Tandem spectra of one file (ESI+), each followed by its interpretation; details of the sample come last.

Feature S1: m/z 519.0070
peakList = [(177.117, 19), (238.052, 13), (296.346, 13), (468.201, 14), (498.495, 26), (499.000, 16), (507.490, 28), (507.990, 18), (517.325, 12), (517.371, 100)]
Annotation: Neutral losses: HF to 499.000. No formula scored well. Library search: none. tR 6.3 min.

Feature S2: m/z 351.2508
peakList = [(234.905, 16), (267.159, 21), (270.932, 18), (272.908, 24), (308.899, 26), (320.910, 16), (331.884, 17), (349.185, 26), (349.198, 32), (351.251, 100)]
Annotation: Ion formula C19H36NaO4+; adduct and structure open. Another ion of the same compound would help confirm this. Some main peaks are unassigned, so the spectrum may be mixed. tR 6.7 min.

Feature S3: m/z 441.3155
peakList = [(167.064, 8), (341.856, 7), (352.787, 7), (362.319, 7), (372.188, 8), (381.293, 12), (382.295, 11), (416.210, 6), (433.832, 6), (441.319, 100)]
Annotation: Neutral losses: C2H4O2 to 381.293. No formula scored well. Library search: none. tR 6.4 min.

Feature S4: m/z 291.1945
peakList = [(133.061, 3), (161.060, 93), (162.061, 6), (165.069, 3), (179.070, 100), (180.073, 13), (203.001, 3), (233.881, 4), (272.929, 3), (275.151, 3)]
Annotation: Likely Octinoxate, CCCCC(CC)COC(=O)C=Cc1ccc(OC)cc1 (C18H26O3, [M+H]+). Likely class: Cinnamic acids and derivatives. This scan alone may not settle the call. Estimated probability 0.72. tR 7.2 min.
Possible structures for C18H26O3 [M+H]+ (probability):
Octinoxate, CCCCC(CC)COC(=O)C=Cc1ccc(OC)cc1: 0.72
octyl 3-(4-methoxyphenyl)prop-2-enoate, CCCCCCCCOC(=O)C=Cc1ccc(OC)cc1: 0.06
octan-2-yl (E)-3-(4-methoxyphenyl)prop-2-enoate, CCCCCCC(C)OC(=O)C=Cc1ccc(OC)cc1: 0.03
other: 0.19
Annotated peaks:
179.070 = C10H11O3+ loss of C8H16
161.060 = C10H9O2+ loss of C8H18O

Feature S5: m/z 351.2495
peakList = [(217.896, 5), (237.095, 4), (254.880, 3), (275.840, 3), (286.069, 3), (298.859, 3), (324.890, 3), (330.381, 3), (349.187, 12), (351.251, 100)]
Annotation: Ion formula C19H36NaO4+; adduct and structure open. Another ion of the same compound would help confirm this. tR 6.8 min.

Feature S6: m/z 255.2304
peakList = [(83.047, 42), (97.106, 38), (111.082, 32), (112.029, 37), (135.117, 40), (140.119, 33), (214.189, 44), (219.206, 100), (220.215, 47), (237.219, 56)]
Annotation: Best ion formula, uncertain: C16H31O2+. Some main peaks are unassigned, so the spectrum may be mixed. tR 7.1 min.

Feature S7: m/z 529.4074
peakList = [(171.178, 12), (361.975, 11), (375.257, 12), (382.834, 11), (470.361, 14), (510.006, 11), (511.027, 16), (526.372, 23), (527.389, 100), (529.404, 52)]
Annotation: Best ion formula, uncertain: C28H58NaO7+. Another ion of the same compound would help confirm this. tR 8.0 min.

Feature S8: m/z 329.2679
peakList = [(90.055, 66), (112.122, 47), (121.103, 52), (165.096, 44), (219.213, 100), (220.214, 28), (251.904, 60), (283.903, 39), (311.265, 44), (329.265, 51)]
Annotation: Ion formula C19H37O4+; adduct and structure open. This scan alone may not settle the call. Some main peaks are unassigned, so the spectrum may be mixed. tR 6.8 min.

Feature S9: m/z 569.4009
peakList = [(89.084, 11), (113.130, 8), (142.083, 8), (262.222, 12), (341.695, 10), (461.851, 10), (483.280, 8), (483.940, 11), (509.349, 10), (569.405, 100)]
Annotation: Best ion formula, uncertain: C30H58NaO8+. Another ion of the same compound would help confirm this. tR 7.9 min.

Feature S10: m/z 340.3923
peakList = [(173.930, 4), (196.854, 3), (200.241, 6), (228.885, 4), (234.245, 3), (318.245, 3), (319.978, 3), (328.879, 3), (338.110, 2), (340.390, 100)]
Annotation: Best ion formula, uncertain: C23H50N+. This scan alone may not settle the call. tR 6.8 min.

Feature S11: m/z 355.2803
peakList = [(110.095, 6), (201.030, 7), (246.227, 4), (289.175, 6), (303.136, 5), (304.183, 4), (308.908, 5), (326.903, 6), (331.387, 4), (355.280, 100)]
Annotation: Best ion formula, uncertain: C21H39O4+. This scan alone may not settle the call. tR 6.9 min.

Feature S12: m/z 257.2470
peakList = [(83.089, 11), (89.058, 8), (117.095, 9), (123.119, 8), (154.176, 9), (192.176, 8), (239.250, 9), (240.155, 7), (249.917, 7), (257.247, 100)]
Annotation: Best ion formula, uncertain: C16H33O2+. This scan alone may not settle the call. tR 7.6 min.

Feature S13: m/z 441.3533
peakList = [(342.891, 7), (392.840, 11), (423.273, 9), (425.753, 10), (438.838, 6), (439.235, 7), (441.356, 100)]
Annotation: Best ion formula, uncertain: C24H50NaO5+. Another ion of the same compound would help confirm this. tR 8.0 min.

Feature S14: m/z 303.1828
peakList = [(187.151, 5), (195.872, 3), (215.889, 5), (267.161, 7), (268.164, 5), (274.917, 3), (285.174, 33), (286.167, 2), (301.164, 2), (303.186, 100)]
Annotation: Neutral losses: H2O to 285.174, 2 H2O to 267.161. Ranked ion formulas (unconfirmed): C16H23N4O2+, score 0.12. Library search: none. tR 7.0 min.

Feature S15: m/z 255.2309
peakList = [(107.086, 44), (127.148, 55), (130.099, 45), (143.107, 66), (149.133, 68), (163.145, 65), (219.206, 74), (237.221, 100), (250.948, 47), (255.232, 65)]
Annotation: Best ion formula, uncertain: C16H31O2+. Some main peaks are unassigned, so the spectrum may be mixed. tR 7.1 min.

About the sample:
Organism: Homo sapiens
Acquired on: maXis
Clinical group: healthy
Material: facial skin swab
Method: C18 reverse phase, ESI positive, maXis
Extract: ethanol-water 1:1
Study: Shiseido skin samples
MassIVE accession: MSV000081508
